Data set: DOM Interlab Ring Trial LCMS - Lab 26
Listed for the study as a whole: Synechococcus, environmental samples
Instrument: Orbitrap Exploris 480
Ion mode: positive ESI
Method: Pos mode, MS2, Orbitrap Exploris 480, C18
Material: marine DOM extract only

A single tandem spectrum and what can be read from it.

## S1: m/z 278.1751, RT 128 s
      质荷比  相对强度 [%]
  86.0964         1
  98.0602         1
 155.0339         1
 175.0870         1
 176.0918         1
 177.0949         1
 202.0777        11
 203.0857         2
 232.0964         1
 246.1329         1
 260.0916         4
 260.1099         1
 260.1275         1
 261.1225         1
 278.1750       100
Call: Best ion formula, uncertain: C16H24NO3+. This spectrum alone may not be enough to confirm it.
